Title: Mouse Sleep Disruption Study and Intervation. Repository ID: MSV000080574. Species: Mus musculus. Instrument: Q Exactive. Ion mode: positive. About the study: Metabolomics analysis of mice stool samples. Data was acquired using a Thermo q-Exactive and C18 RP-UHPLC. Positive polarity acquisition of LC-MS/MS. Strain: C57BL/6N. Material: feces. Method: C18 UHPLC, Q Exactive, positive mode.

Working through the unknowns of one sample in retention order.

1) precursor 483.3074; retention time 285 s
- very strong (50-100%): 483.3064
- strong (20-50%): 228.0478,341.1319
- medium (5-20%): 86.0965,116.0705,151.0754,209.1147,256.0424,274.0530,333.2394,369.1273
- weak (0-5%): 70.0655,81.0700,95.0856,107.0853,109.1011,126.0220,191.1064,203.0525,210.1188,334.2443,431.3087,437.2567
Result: Small ions: 116.0705 C5H10NO2+, 95.0856 C7H11+, 86.0965 C5H12N+, 81.0700 C6H9+.

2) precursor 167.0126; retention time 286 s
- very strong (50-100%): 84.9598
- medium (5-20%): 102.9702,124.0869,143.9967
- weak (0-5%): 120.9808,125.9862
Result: Likely inorganic or metal-containing ion.

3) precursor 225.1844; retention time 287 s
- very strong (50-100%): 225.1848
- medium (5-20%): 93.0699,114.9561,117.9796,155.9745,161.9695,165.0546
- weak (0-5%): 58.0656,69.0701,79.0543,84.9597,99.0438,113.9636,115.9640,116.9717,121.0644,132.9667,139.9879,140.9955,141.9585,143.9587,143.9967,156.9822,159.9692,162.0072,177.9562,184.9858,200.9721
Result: Tentative composition C14H25O2+. This scan alone may not settle the call.

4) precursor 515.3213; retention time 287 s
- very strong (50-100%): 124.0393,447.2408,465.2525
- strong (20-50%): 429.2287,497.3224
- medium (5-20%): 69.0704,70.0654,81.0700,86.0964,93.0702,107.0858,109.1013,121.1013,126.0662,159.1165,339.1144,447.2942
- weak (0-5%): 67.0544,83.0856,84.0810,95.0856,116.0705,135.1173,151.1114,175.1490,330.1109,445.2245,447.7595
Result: Small ions: 159.1165 C12H15+, 121.1013 C9H13+, 109.1013 C8H13+, 107.0858 C8H11+, 93.0702 C7H9+, 86.0964 C5H12N+, 81.0700 C6H9+, 70.0654 C4H8N+, 69.0704 C5H9+.

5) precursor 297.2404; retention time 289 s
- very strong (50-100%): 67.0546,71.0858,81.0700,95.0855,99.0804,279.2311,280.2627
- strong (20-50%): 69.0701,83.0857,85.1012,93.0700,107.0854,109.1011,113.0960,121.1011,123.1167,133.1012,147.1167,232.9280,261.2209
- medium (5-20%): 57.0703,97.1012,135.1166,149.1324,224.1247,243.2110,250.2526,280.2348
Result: Ion formula C18H33O3+; adduct and structure open.
Assigned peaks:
- 57.0703 C4H9+
- 67.0546 C5H7+
- 69.0701 C5H9+
- 71.0858 C5H11+
- 81.0700 C6H9+
- 83.0857 C6H11+
- 85.1012 C6H13+
- 93.0700 C7H9+
- 95.0855 C7H11+
- 97.1012 C7H13+
- 99.0804 C6H11O+
- 107.0854 C8H11+
- 109.1011 C8H13+
- 113.0960 C7H13O+
- 121.1011 C9H13+
- 123.1167 C9H15+
- 133.1012 C10H13+
- 135.1166 C10H15+
- 147.1167 C11H15+
- 149.1324 C11H17+
- 243.2110 C18H27+ loss of 3 H2O
- 261.2209 C18H29O+ loss of 2 H2O
- 279.2311 C18H31O2+ loss of H2O

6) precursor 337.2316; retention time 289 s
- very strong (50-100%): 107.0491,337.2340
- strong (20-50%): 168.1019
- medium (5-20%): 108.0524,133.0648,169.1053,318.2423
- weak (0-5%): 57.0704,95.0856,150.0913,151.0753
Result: Tentative composition C18H34NaO4+. Another ion of the same compound would help confirm this.
Assigned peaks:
- 95.0856 C7H11+
- 107.0491 C7H7O+
- 133.0648 C9H9O+
- 151.0753 C9H11O2+
- 337.2340 C18H34NaO4+ (precursor)

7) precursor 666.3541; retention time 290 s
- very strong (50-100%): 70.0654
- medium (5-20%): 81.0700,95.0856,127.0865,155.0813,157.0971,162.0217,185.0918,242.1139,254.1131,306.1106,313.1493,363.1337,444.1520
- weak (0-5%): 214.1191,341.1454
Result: Tentative composition C32H52N5O8S+.
Assigned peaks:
- 70.0654 C4H8N+
- 81.0700 C6H9+
- 95.0856 C7H11+
- 127.0865 C6H11N2O+
- 155.0813 C7H11N2O2+
- 157.0971 C7H13N2O2+
- 162.0217 C5H8NO3S+
- 185.0918 C8H13N2O3+
- 214.1191 C9H16N3O3+
- 242.1139 C10H16N3O4+
- 254.1131 C11H16N3O4+
- 444.1520 C17H26N5O7S+

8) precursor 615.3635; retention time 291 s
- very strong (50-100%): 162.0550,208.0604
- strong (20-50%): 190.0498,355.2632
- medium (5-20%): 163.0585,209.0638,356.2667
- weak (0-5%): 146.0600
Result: Tentative composition C34H51N2O8+. Likely class: Steroids and steroid derivatives.
Assigned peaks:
- 146.0600 C9H8NO+
- 162.0550 C9H8NO2+
- 190.0498 C10H8NO3+
- 208.0604 C10H10NO4+
- 355.2632 C24H35O2+

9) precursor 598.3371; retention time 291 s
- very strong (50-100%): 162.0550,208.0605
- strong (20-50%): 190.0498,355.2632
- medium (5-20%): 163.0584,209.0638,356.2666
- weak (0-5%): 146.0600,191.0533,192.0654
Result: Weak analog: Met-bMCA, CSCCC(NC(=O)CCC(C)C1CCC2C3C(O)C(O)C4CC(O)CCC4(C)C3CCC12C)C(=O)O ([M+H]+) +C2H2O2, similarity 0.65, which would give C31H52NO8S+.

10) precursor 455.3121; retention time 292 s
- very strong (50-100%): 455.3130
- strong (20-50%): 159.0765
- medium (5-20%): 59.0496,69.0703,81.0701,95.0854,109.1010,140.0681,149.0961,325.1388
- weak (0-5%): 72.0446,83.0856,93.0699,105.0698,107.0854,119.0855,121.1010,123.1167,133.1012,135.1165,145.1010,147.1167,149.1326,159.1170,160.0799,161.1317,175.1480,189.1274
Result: Tentative composition C29H43O4+. This scan alone may not settle the call.
Assigned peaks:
- 59.0496 C3H7O+
- 69.0703 C5H9+
- 81.0701 C6H9+
- 83.0856 C6H11+
- 93.0699 C7H9+
- 95.0854 C7H11+
- 105.0698 C8H9+
- 107.0854 C8H11+
- 109.1010 C8H13+
- 119.0855 C9H11+
- 121.1010 C9H13+
- 123.1167 C9H15+
- 133.1012 C10H13+
- 135.1165 C10H15+
- 145.1010 C11H13+
- 147.1167 C11H15+
- 149.0961 C10H13O+
- 149.1326 C11H17+
- 159.1170 C12H15+
- 161.1317 C12H17+
- 175.1480 C13H19+
- 189.1274 C13H17O+
- 455.3130 C29H43O4+ (precursor)

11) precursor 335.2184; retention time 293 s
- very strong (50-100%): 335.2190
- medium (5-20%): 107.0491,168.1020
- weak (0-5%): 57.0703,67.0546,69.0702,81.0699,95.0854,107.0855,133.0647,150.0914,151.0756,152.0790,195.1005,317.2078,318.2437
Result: Ion C18H32NaO4+, likely [M+Na]+ of C18H32O4; structure open. Another ion of the same compound would help confirm this.
Assigned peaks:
- 57.0703 C4H9+
- 69.0702 C5H9+
- 81.0699 C6H9+
- 95.0854 C7H11+
- 107.0491 C7H7O+
- 133.0647 C9H9O+
- 151.0756 C9H11O2+
- 317.2078 C18H30NaO3+ loss of H2O
- 335.2190 C18H32NaO4+ (precursor)

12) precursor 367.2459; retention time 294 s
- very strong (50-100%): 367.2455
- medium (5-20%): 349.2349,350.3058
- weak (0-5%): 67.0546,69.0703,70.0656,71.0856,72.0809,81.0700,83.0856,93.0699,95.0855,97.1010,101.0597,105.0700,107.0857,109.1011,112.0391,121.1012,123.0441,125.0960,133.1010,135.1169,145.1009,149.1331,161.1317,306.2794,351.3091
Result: Mass differences fit H2O to 349.2349. Small ions: 149.1331 C11H17+, 145.1009 C11H13+, 135.1169 C10H15+, 133.1010 C10H13+, 121.1012 C9H13+, 112.0391 C5H6NO2+, 109.1011 C8H13+, 107.0857 C8H11+, 105.0700 C8H9+, 97.1010 C7H13+, 95.0855 C7H11+, 93.0699 C7H9+, 83.0856 C6H11+, 81.0700 C6H9+, 72.0809 C4H10N+, 71.0856 C5H11+, 70.0656 C4H8N+, 69.0703 C5H9+, 67.0546 C5H7+. Commonly read as 70.0656 (proline immonium), though other structures fit.

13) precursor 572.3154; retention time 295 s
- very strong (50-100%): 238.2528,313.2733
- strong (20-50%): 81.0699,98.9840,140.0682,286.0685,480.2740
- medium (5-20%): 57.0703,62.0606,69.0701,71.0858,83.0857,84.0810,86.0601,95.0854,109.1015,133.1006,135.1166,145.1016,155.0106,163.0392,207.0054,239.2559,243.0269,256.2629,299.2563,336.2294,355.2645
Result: Small ions: 145.1016 C11H13+, 135.1166 C10H15+, 109.1015 C8H13+, 95.0854 C7H11+, 86.0601 C4H8NO+, 84.0810 C5H10N+, 83.0857 C6H11+, 81.0699 C6H9+, 71.0858 C5H11+, 69.0701 C5H9+, 62.0606 C2H8NO+, 57.0703 C4H9+. Commonly read as 84.0810 (lysine or pipecolate immonium), though other structures fit.

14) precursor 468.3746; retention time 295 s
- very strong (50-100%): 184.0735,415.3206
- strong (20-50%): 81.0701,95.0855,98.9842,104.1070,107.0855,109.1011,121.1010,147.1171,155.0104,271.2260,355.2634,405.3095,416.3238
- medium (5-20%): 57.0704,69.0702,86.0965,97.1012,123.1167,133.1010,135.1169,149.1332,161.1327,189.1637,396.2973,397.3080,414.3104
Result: Small ions: 161.1327 C12H17+, 149.1332 C11H17+, 147.1171 C11H15+, 135.1169 C10H15+, 133.1010 C10H13+, 123.1167 C9H15+, 121.1010 C9H13+, 109.1011 C8H13+, 107.0855 C8H11+, 104.1070 C5H14NO+, 97.1012 C7H13+, 95.0855 C7H11+, 86.0965 C5H12N+, 81.0701 C6H9+, 69.0702 C5H9+, 57.0704 C4H9+. Commonly read as 104.1070 (choline), though other structures fit.

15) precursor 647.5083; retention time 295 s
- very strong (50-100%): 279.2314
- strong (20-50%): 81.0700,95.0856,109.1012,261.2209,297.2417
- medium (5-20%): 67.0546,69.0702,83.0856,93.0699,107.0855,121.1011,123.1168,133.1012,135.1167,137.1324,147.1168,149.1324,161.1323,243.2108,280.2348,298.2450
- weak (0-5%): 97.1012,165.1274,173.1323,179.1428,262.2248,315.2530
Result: Tentative composition C36H71O9+. Another ion of the same compound would help confirm this.
Assigned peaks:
- 67.0546 C5H7+
- 69.0702 C5H9+
- 81.0700 C6H9+
- 83.0856 C6H11+
- 93.0699 C7H9+
- 95.0856 C7H11+
- 97.1012 C7H13+
- 107.0855 C8H11+
- 109.1012 C8H13+
- 121.1011 C9H13+
- 123.1168 C9H15+
- 133.1012 C10H13+
- 135.1167 C10H15+
- 137.1324 C10H17+
- 147.1168 C11H15+
- 149.1324 C11H17+
- 161.1323 C12H17+
- 165.1274 C11H17O+
- 173.1323 C13H17+
- 179.1428 C12H19O+
- 243.2108 C18H27+
- 261.2209 C18H29O+
- 279.2314 C18H31O2+
- 297.2417 C18H33O3+
- 315.2530 C18H35O4+

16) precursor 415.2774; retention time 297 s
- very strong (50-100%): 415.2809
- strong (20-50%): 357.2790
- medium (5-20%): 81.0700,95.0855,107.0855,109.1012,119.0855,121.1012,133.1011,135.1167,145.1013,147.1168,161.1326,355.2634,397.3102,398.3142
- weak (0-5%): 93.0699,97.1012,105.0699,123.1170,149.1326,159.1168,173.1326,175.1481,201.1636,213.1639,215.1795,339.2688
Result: [M+Na]+ of C24H40O4; probably Deoxycholic acid, CC(CCC(=O)O)C1CCC2C3CCC4CC(O)CCC4(C)C3CC(O)C12C or a near isomer. Likely class: Steroids and steroid derivatives.
Ranked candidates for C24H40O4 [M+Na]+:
- Deoxycholic acid, CC(CCC(=O)O)C1CCC2C3CCC4CC(O)CCC4(C)C3CC(O)C12C, p=0.11
- 1beta,3alpha-Dihydroxy-5beta-cholan-24-oic Acid, CC(CCC(=O)O)C1CCC2C3CCC4CC(O)CC(O)C4(C)C3CCC12C, p=0.10
- CC(CCC(=O)O)C1CCC2C3CCC4CC(O)CCC4(C)C3C(O)CC12C, p=0.09
- COC(=O)CC(C)C1CCC2C3C(O)CC4CC(O)CCC4(C)C3CCC12C, p=0.06
- CC(CCC(=O)O)C1CCC2C3C(CCC12C)C1(C)CCCCC1CC3(O)O, p=0.06
- other, p=0.58
Assigned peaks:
- 81.0700 C6H9+
- 93.0699 C7H9+
- 95.0855 C7H11+
- 97.1012 C7H13+
- 105.0699 C8H9+
- 107.0855 C8H11+
- 109.1012 C8H13+
- 119.0855 C9H11+
- 121.1012 C9H13+
- 123.1170 C9H15+
- 133.1011 C10H13+
- 135.1167 C10H15+
- 145.1013 C11H13+
- 147.1168 C11H15+
- 149.1326 C11H17+
- 159.1168 C12H15+
- 161.1326 C12H17+
- 173.1326 C13H17+
- 175.1481 C13H19+
- 201.1636 C15H21+
- 213.1639 C16H21+
- 215.1795 C16H23+
- 339.2688 C24H35O+ loss of H5NaO3
- 415.2809 C24H40NaO4+ (precursor)

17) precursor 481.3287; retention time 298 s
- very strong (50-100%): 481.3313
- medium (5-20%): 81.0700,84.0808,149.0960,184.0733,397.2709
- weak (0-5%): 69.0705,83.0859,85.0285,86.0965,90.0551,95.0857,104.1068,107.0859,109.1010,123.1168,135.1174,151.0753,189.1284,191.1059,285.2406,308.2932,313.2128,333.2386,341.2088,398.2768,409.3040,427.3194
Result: Small ions: 135.1174 C10H15+, 123.1168 C9H15+, 109.1010 C8H13+, 107.0859 C8H11+, 104.1068 C5H14NO+, 95.0857 C7H11+, 90.0551 C3H8NO2+, 86.0965 C5H12N+, 85.0285 C4H5O2+, 84.0808 C5H10N+, 83.0859 C6H11+, 81.0700 C6H9+, 69.0705 C5H9+. Commonly read as 104.1068 (choline), 84.0808 (lysine or pipecolate immonium), though other structures fit.

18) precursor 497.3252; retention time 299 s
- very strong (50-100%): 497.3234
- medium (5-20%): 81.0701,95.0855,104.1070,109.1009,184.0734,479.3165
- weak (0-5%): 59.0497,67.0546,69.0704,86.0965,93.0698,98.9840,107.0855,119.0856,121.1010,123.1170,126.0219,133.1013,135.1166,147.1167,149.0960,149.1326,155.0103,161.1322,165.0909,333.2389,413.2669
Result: Mass differences fit H2O to 479.3165. Small ions: 161.1322 C12H17+, 149.1326 C11H17+, 147.1167 C11H15+, 135.1166 C10H15+, 133.1013 C10H13+, 123.1170 C9H15+, 121.1010 C9H13+, 119.0856 C9H11+, 109.1009 C8H13+, 107.0855 C8H11+, 104.1070 C5H14NO+, 95.0855 C7H11+, 93.0698 C7H9+, 86.0965 C5H12N+, 81.0701 C6H9+, 69.0704 C5H9+, 67.0546 C5H7+, 59.0497 C3H7O+. Commonly read as 104.1070 (choline), though other structures fit.

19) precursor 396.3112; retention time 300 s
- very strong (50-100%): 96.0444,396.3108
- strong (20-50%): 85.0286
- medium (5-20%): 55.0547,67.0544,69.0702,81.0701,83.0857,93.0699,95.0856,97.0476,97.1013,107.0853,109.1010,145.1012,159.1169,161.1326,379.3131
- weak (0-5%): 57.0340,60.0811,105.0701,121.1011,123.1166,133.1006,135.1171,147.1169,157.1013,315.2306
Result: Tentative composition C23H42NO4+.
Assigned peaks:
- 55.0547 C4H7+
- 57.0340 C3H5O+
- 60.0811 C3H10N+
- 67.0544 C5H7+
- 69.0702 C5H9+
- 81.0701 C6H9+
- 83.0857 C6H11+
- 85.0286 C4H5O2+
- 93.0699 C7H9+
- 95.0856 C7H11+
- 96.0444 C5H6NO+
- 97.1013 C7H13+
- 105.0701 C8H9+
- 107.0853 C8H11+
- 109.1010 C8H13+
- 121.1011 C9H13+
- 123.1166 C9H15+
- 133.1006 C10H13+
- 135.1171 C10H15+
- 145.1012 C11H13+
- 147.1169 C11H15+
- 157.1013 C12H13+
- 159.1169 C12H15+
- 161.1326 C12H17+
- 315.2306 C21H31O2+ loss of C2H11NO2
- 396.3108 C23H42NO4+ (precursor)
